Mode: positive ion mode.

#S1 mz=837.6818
59.061|75% [C2H7N2+]
71.086|17% [C5H11+]
81.071|33% [C6H9+]
86.097|76% [C5H12N+]
91.931|29%
93.071|24% [C7H9+]
95.086|34% [C7H11+]
107.086|19% [C8H11+]
109.102|17% [C8H13+]
146.982|61%
159.117|17% [C12H15+]
184.074|73%
277.216|22%
367.337|26%
654.617|86%
655.622|20%
778.607|43% [C44H86NNaO6P+ loss of C3H9N]
837.683|100% [precursor]
Assignment: C47H95N2NaO6P+; most likely C47H95N2O6P as [M+Na]+. No structure assigned. Likely class: Sphingolipids. RT = 14.8 min

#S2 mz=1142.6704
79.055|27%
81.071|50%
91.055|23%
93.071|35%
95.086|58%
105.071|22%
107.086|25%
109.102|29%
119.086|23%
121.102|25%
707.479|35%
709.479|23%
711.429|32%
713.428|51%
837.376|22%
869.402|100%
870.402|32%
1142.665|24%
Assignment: By mass alone: 121.102 C9H13+, 119.086 C9H11+, 109.102 C8H13+, 107.086 C8H11+, 105.071 C8H9+, 95.086 C7H11+, 93.071 C7H9+, 91.055 C7H7+, 81.071 C6H9+, 79.055 C6H7+. No formula scored well. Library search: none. RT = 14.7 min

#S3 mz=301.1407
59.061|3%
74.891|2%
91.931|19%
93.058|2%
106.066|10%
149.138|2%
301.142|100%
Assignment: Tentative composition C16H22NaO4+. Possibly formed in the source. RT = 15.0 min

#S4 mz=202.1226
102.092|1%
145.088|1%
173.084|1%
174.092|42% [C11H12NO+ loss of C2H4]
175.095|4%
202.123|100% [precursor]
Assignment: Tentatively 6-ethoxy-2,4-dimethylquinoline, CCOc1ccc2nc(C)cc(C)c2c1 (C13H15NO, [M+H]+). Likely class: Quinolines and derivatives. RT = 14.7 min.
Possible structures for C13H15NO [M+H]+ (probability): 6-ethoxy-2,4-dimethylquinoline, CCOc1ccc2nc(C)cc(C)c2c1: 0.67 | other: 0.33

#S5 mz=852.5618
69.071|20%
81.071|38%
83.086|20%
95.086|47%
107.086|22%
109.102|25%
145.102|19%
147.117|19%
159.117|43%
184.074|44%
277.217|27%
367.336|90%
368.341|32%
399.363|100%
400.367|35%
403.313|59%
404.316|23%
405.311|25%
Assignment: By mass alone: 109.102 C8H13+, 107.086 C8H11+, 95.086 C7H11+, 83.086 C6H11+, 81.071 C6H9+, 69.071 C5H9+. No formula scored well. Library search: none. RT = 14.8 min

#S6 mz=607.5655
55.055|5% [C4H7+]
57.071|38% [C4H9+]
67.055|17% [C5H7+]
69.071|13% [C5H9+]
71.086|41% [C5H11+]
81.071|22% [C6H9+]
83.086|12% [C6H11+]
85.102|25% [C6H13+]
91.931|5%
95.086|30% [C7H11+]
97.102|11% [C7H13+]
109.102|16% [C8H13+]
111.118|6% [C8H15+]
123.117|8% [C9H15+]
137.133|2% [C10H17+]
267.269|4% [C18H35O+]
268.301|5%
607.567|100% [precursor]
Assignment: C39H75O4+; most likely C39H76O5 as [M+H-H2O]+. No structure assigned. Likely class: Glycerolipids. RT = 14.9 min

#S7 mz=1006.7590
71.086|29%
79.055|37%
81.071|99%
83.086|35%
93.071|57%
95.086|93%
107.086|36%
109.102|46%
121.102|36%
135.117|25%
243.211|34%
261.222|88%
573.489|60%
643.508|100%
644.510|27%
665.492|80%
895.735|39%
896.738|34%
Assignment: By mass alone: 121.102 C9H13+, 109.102 C8H13+, 107.086 C8H11+, 95.086 C7H11+, 93.071 C7H9+, 83.086 C6H11+, 81.071 C6H9+, 79.055 C6H7+, 71.086 C5H11+. No formula scored well. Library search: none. RT = 15.0 min

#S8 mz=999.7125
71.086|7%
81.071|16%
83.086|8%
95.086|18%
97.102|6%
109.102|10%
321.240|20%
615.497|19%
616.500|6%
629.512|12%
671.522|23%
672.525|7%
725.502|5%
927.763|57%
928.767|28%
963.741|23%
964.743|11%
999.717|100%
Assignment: Neutral losses: HCl to 963.741. By mass alone: 109.102 C8H13+, 97.102 C7H13+, 95.086 C7H11+, 83.086 C6H11+, 81.071 C6H9+, 71.086 C5H11+. No formula scored well. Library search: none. RT = 14.8 min

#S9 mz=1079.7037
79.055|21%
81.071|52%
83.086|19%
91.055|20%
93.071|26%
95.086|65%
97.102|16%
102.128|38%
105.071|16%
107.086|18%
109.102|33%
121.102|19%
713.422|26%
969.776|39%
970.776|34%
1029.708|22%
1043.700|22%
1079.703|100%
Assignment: By mass alone: 121.102 C9H13+, 109.102 C8H13+, 107.086 C8H11+, 105.071 C8H9+, 102.128 C6H16N+, 97.102 C7H13+, 95.086 C7H11+, 93.071 C7H9+, 91.055 C7H7+, 83.086 C6H11+, 81.071 C6H9+, 79.055 C6H7+. No formula scored well. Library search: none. RT = 14.8 min

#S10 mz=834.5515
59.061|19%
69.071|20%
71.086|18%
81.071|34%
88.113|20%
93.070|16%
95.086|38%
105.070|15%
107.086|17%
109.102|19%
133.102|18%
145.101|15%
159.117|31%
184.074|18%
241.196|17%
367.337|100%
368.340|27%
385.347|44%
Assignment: By mass alone: 133.102 C10H13+, 109.102 C8H13+, 107.086 C8H11+, 105.070 C8H9+, 95.086 C7H11+, 93.070 C7H9+, 88.113 C5H14N+, 81.071 C6H9+, 71.086 C5H11+, 69.071 C5H9+, 59.061 C2H7N2+. No formula scored well. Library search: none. RT = 15.1 min

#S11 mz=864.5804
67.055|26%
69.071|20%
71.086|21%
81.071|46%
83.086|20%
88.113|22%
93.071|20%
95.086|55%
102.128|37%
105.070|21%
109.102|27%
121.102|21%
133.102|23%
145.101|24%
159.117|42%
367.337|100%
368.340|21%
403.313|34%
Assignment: By mass alone: 133.102 C10H13+, 121.102 C9H13+, 109.102 C8H13+, 105.070 C8H9+, 102.128 C6H16N+, 95.086 C7H11+, 93.071 C7H9+, 88.113 C5H14N+, 83.086 C6H11+, 81.071 C6H9+, 71.086 C5H11+, 69.071 C5H9+, 67.055 C5H7+. No formula scored well. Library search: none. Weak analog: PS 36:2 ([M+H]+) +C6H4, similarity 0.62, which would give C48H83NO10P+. RT = 15.1 min

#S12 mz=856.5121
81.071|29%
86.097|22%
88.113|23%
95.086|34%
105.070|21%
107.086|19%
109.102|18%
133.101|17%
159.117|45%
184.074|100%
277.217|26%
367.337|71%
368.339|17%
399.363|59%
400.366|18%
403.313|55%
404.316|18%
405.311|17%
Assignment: By mass alone: 109.102 C8H13+, 107.086 C8H11+, 105.070 C8H9+, 95.086 C7H11+, 88.113 C5H14N+, 86.097 C5H12N+, 81.071 C6H9+. No formula scored well. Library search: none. RT = 15.1 min

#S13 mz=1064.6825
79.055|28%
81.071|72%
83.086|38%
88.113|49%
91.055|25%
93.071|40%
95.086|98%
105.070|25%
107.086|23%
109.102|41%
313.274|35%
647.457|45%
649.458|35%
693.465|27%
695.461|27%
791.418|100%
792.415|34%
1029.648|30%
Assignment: Neutral losses: H2O + NH3 to 1029.648. By mass alone: 109.102 C8H13+, 107.086 C8H11+, 105.070 C8H9+, 95.086 C7H11+, 93.071 C7H9+, 91.055 C7H7+, 88.113 C5H14N+, 83.086 C6H11+, 81.071 C6H9+, 79.055 C6H7+. No formula scored well. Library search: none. RT = 14.7 min

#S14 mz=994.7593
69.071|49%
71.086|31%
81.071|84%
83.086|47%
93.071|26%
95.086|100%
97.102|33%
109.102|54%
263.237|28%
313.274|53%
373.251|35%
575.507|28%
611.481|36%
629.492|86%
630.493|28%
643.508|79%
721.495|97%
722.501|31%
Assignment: By mass alone: 109.102 C8H13+, 97.102 C7H13+, 95.086 C7H11+, 93.071 C7H9+, 83.086 C6H11+, 81.071 C6H9+, 71.086 C5H11+, 69.071 C5H9+. No formula scored well. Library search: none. RT = 14.7 min

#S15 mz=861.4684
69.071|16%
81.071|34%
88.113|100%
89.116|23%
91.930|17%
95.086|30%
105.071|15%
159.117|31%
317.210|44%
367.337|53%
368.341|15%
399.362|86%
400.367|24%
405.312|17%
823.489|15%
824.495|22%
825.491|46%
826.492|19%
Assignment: Neutral losses: HCl to 825.491. By mass alone: 105.071 C8H9+, 95.086 C7H11+, 88.113 C5H14N+, 81.071 C6H9+, 69.071 C5H9+. No formula scored well. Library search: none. RT = 15.1 min

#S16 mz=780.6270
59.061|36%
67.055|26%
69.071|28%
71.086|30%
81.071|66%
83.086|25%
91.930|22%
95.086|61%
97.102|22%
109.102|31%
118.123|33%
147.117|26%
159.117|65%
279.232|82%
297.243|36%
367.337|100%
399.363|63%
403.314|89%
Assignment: By mass alone: 118.123 C6H16NO+, 109.102 C8H13+, 97.102 C7H13+, 95.086 C7H11+, 83.086 C6H11+, 81.071 C6H9+, 71.086 C5H11+, 69.071 C5H9+, 67.055 C5H7+, 59.061 C2H7N2+. No formula scored well. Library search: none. RT = 14.7 min

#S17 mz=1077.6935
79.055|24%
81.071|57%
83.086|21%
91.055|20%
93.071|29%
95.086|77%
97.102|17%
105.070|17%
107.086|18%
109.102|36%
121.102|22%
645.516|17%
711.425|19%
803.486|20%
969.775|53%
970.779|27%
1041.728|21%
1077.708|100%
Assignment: By mass alone: 121.102 C9H13+, 109.102 C8H13+, 107.086 C8H11+, 105.070 C8H9+, 97.102 C7H13+, 95.086 C7H11+, 93.071 C7H9+, 91.055 C7H7+, 83.086 C6H11+, 81.071 C6H9+, 79.055 C6H7+. No formula scored well. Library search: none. RT = 14.9 min

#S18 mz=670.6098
57.071|2% [C4H9+]
58.066|9% [C3H8N+]
59.061|20%
60.045|8% [C2H6NO+]
69.071|2% [C5H9+]
73.029|6% [C3H5O2+]
88.113|2% [C5H14N+]
91.928|5%
91.934|8%
118.123|3% [C6H16NO+]
264.268|3%
282.281|7% [C18H36NO+]
296.332|11% [C20H42N+]
297.336|6%
552.608|28% [C37H78NO+]
553.611|22%
652.629|7%
670.613|100% [precursor]
Assignment: Likely the lipid Cer 42:2;O2 (C42H81NO3, [M+Na]+). Another ion of the same compound would help confirm this. RT = 14.7 min

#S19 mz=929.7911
67.055|19% [C5H7+]
69.071|25% [C5H9+]
81.071|35% [C6H9+]
83.086|18% [C6H11+]
88.113|100% [C5H14N+]
91.930|22%
95.086|43% [C7H11+]
97.102|19% [C7H13+]
105.071|19% [C8H9+]
109.102|17% [C8H13+]
133.101|18% [C10H13+]
145.102|22% [C11H13+]
159.117|31% [C12H15+]
184.074|19%
367.336|74%
399.363|83%
403.312|30% [C28H39N2+]
893.716|18%
Assignment: Tentative composition C57H105N2O7+. Another ion of the same compound would help confirm this. RT = 14.9 min

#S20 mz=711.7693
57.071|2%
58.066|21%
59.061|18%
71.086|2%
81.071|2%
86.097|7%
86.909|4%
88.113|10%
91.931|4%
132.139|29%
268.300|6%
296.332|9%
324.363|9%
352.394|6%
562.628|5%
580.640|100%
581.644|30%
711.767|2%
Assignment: By mass alone: 132.139 C7H18NO+, 88.113 C5H14N+, 86.097 C5H12N+, 59.061 C2H7N2+, 58.066 C3H8N+. No formula scored well. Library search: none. RT = 14.9 min

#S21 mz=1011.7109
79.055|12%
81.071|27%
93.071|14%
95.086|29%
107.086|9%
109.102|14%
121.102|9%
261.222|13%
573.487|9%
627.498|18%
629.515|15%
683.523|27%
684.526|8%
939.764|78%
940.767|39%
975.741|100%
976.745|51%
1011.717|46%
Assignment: Neutral losses: HCl to 975.741. By mass alone: 121.102 C9H13+, 109.102 C8H13+, 107.086 C8H11+, 95.086 C7H11+, 93.071 C7H9+, 81.071 C6H9+, 79.055 C6H7+. No formula scored well. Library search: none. RT = 15.1 min

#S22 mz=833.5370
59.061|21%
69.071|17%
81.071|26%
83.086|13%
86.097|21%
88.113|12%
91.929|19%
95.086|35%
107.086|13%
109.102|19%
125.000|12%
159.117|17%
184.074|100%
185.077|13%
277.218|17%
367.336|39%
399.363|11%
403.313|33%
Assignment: By mass alone: 109.102 C8H13+, 107.086 C8H11+, 95.086 C7H11+, 88.113 C5H14N+, 86.097 C5H12N+, 83.086 C6H11+, 81.071 C6H9+, 69.071 C5H9+, 59.061 C2H7N2+. No formula scored well. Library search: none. RT = 14.8 min

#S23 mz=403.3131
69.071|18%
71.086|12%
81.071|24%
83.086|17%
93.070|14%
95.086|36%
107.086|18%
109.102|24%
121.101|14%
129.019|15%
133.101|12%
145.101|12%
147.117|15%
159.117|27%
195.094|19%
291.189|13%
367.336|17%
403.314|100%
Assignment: By mass alone: 147.117 C11H15+, 109.102 C8H13+, 107.086 C8H11+, 95.086 C7H11+, 93.070 C7H9+, 83.086 C6H11+, 81.071 C6H9+, 71.086 C5H11+, 69.071 C5H9+. No formula scored well. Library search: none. RT = 15.0 min

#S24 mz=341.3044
57.034|10% [C3H5O+]
57.071|30% [C4H9+]
59.061|3%
67.055|9% [C5H7+]
69.071|6% [C5H9+]
71.086|32% [C5H11+]
81.071|11% [C6H9+]
83.086|8% [C6H11+]
85.102|19% [C6H13+]
91.930|9%
95.086|16% [C7H11+]
97.102|6% [C7H13+]
103.076|3% [C5H11O2+]
109.102|8% [C8H13+]
123.118|3% [C9H15+]
285.280|3% [C18H37O2+ loss of C3H4O]
301.142|49%
341.306|100% [precursor]
Assignment: Tentative composition C21H41O3+. Possibly formed in the source. RT = 15.0 min

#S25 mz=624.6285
59.061|15%
60.045|27% [C2H6NO+]
67.055|12% [C5H7+]
69.071|9% [C5H9+]
70.066|12% [C4H8N+]
81.071|20% [C6H9+]
83.086|9% [C6H11+]
86.097|9% [C5H12N+]
95.086|18% [C7H11+]
97.102|9% [C7H13+]
109.102|10% [C8H13+]
132.139|44% [C7H18NO+]
266.284|32% [C18H36N+]
284.296|48% [C18H38NO+]
340.358|36% [C22H46NO+]
606.619|100% [C40H80NO2+ loss of H2O]
607.622|31%
624.630|40% [precursor]
Assignment: C40H82NO3+; most likely C40H81NO3 as [M+H]+. No structure assigned. Likely class: Sphingolipids. RT = 14.7 min

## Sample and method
Organism: Homo sapiens
Acquired on: Q-Exactive
Preparation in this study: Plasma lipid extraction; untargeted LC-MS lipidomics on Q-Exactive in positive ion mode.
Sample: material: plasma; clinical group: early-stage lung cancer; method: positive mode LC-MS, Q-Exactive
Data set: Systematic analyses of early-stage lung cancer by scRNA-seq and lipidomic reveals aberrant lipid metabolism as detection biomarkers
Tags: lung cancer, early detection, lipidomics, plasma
